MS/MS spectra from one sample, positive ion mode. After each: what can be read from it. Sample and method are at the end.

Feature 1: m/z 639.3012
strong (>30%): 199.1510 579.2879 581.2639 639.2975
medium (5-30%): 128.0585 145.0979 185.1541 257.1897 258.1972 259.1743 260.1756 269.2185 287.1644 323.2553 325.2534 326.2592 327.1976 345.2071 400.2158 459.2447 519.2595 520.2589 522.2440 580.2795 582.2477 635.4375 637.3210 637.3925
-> Best ion formula, uncertain: C30H48NaO13+. This scan alone may not settle the call. Retention time: 5.3 min.

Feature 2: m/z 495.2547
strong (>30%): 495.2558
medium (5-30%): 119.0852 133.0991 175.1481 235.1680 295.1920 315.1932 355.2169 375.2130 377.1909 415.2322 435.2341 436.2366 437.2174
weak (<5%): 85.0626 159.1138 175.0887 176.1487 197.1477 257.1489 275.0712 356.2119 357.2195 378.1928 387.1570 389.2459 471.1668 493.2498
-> Losses from the precursor: C2H4O2 to 435.2341. Best ion formula, uncertain: C24H40NaO9+. This scan alone may not settle the call. Retention time: 5.4 min.

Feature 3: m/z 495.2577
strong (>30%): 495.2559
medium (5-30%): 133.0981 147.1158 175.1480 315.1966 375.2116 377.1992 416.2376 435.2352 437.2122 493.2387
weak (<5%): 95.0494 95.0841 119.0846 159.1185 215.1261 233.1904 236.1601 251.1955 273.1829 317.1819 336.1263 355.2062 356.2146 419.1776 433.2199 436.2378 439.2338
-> Losses from the precursor: C2H4O2 to 435.2352. Best ion formula, uncertain: C26H39O9+. This scan alone may not settle the call. Retention time: 5.4 min.

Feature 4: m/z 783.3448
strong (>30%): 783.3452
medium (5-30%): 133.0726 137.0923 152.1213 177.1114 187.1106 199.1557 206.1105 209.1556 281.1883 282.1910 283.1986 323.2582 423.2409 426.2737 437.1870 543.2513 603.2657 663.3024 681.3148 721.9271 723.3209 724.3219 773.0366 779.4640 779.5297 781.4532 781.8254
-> Losses from the precursor: C2H4O2 to 723.3209. Best ion formula, uncertain: C36H56NaO17+. This scan alone may not settle the call. Retention time: 5.4 min.

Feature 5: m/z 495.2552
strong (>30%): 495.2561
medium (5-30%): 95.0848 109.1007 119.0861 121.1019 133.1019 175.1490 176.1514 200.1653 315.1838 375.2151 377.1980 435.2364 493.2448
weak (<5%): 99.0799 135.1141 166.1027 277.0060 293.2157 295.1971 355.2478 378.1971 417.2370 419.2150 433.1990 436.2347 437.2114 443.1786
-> Best ion formula, uncertain: C24H40NaO9+. This scan alone may not settle the call. Retention time: 5.4 min.

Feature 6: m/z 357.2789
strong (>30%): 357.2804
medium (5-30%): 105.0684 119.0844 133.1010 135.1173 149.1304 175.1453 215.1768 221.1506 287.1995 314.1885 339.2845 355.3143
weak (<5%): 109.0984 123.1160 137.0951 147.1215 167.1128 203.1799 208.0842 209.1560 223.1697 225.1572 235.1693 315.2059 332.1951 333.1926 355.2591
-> Assigned ions: 287.1995 C19H27O2+, 235.1693 C15H23O2+, 223.1697 C14H23O2+, 137.0951 C9H13O+, 135.1173 C10H15+, 119.0844 C9H11+. Composition C24H37O2+; not identified further. Retention time: 5.4 min.

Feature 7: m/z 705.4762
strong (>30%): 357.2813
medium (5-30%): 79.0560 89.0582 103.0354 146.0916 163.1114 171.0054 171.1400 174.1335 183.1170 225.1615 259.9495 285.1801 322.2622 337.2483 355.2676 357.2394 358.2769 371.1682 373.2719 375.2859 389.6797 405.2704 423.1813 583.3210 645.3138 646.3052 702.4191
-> Small ions: 174.1335 C6H16N5O+, 146.0916 C5H12N3O2+. Retention time: 5.4 min.

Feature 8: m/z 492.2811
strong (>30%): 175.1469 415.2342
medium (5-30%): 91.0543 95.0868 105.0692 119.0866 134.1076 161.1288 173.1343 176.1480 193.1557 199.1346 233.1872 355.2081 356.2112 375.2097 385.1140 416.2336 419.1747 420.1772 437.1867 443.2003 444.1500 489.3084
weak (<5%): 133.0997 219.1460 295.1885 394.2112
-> Likely formula C23H38O10 ([M+NH4]+, ion C23H42NO10+). This scan alone may not settle the call. Retention time: 5.5 min.

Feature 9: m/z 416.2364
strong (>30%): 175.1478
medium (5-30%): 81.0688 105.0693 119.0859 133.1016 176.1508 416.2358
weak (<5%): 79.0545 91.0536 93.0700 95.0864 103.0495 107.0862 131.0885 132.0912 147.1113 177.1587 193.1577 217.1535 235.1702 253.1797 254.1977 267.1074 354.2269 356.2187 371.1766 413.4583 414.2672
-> Fragments: 175.1478 C13H19+, 119.0859 C9H11+. [M+H]+ of C23H33N3O2S; best candidate, uncertain: Cc1cc(C(C)(C)C)cc(C)c1CN1CCN(c2ccc(S(N)(=O)=O)cc2)CC1. Retention time: 5.5 min.
Possible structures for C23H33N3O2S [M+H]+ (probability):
- 0.51 Cc1cc(C(C)(C)C)cc(C)c1CN1CCN(c2ccc(S(N)(=O)=O)cc2)CC1
- 0.49 none of these

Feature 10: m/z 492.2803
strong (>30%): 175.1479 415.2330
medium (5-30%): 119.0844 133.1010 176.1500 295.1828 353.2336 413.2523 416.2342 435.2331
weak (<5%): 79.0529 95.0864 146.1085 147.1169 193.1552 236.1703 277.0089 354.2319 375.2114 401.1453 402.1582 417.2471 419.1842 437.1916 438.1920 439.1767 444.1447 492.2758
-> Assigned ions: 415.2330 C21H35O8+, 353.2336 C20H33O5+, 175.1479 C13H19+, 119.0844 C9H11+. Likely formula C23H38O10 ([M+NH4]+, ion C23H42NO10+). Class: Carboxylic acids and derivatives. Retention time: 5.5 min.
Possible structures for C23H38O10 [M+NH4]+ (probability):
- 0.09 (4,6,7,9-tetraacetyloxy-5-propyldecan-2-yl) acetate, CCCC(C(CC(C)OC(C)=O)OC(C)=O)C(OC(C)=O)C(CC(C)OC(C)=O)OC(C)=O
- 0.05 CCCC(CC(CC(CC(CC(C)OC(C)=O)OC(C)=O)OC(C)=O)OC(C)=O)OC(C)=O (in silico)
- 0.86 none of these

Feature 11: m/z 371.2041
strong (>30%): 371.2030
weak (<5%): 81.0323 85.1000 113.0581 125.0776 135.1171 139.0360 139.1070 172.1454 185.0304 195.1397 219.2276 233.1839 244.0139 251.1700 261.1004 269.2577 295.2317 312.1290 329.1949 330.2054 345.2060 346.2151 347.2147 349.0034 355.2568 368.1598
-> Losses from the precursor: C3H9N to 312.1290. Small ions: 135.1171 C10H15+, 85.1000 C6H13+. Retention time: 5.5 min.

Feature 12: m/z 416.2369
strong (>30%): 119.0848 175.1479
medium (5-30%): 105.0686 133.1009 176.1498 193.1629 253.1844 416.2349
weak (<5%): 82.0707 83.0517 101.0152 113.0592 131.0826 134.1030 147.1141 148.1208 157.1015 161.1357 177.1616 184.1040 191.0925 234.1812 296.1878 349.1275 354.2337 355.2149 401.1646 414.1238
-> [M+H]+ of C23H33N3O2S; best candidate, uncertain: Cc1cc(C(C)(C)C)cc(C)c1CN1CCN(c2ccc(S(N)(=O)=O)cc2)CC1. Retention time: 5.5 min.
Possible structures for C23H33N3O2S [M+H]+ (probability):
- 0.50 Cc1cc(C(C)(C)C)cc(C)c1CN1CCN(c2ccc(S(N)(=O)=O)cc2)CC1
- 0.50 none of these

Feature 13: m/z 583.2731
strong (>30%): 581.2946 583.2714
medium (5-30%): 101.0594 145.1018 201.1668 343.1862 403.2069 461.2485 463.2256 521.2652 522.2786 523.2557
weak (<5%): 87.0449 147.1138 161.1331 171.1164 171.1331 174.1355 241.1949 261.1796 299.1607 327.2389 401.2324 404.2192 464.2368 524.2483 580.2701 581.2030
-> Losses from the precursor: C6H12O6 to 403.2069. Best ion formula, uncertain: C27H44NaO12+. This scan alone may not settle the call. Retention time: 5.5 min.

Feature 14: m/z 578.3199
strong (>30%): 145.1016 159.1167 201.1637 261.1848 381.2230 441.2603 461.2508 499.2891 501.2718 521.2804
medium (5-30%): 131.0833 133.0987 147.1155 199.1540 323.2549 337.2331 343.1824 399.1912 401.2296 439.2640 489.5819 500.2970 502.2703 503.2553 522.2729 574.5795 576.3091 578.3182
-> Best ion formula, uncertain: C27H48NO12+. This scan alone may not settle the call. Retention time: 5.5 min.

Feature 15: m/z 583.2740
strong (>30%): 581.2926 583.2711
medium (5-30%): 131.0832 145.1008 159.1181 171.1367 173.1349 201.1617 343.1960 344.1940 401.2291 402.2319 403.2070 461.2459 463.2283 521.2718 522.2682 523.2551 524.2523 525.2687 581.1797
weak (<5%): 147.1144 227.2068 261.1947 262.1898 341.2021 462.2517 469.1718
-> Best ion formula, uncertain: C27H44NaO12+. This scan alone may not settle the call. Retention time: 5.5 min.

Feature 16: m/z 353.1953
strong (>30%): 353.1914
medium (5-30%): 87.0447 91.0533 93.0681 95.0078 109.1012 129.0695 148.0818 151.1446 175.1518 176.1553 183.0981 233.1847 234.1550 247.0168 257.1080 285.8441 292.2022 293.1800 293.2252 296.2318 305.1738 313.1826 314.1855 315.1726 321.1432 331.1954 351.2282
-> Best ion formula, uncertain: C17H30NaO6+. This scan alone may not settle the call. Retention time: 5.5 min.

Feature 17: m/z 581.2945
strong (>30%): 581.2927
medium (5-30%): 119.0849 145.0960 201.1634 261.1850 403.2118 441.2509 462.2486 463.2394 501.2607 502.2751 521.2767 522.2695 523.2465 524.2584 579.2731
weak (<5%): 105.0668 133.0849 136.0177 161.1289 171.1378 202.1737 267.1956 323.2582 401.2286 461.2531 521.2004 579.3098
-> Losses from the precursor: C6H12O6 to 401.2286. Best ion formula, uncertain: C28H46NaO11+. This scan alone may not settle the call. Retention time: 5.5 min.

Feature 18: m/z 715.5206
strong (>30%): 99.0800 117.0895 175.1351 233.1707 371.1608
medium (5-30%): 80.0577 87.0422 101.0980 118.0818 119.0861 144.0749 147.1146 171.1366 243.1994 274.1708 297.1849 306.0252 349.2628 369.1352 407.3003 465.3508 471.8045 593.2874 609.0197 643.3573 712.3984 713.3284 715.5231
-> Composition C36H75O13+; not identified further. This scan alone may not settle the call. Some main peaks are unassigned, so the spectrum may be mixed. Retention time: 5.6 min.

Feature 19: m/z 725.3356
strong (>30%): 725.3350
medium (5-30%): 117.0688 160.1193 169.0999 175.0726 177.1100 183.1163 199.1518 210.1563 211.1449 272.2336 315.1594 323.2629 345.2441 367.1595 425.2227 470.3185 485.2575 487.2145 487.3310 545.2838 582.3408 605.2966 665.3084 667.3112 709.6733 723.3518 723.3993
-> Best ion formula, uncertain: C34H54NaO15+. This scan alone may not settle the call. Retention time: 5.6 min.

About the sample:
Sample origin: Homo sapiens
Mass spectrometer: maXis impact HD
Study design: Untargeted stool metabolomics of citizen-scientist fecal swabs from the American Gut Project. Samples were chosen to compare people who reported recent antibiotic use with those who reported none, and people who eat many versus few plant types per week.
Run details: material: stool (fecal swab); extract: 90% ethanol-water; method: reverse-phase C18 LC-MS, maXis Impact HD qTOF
Project: American Gut Phase 1 - Metabolomics
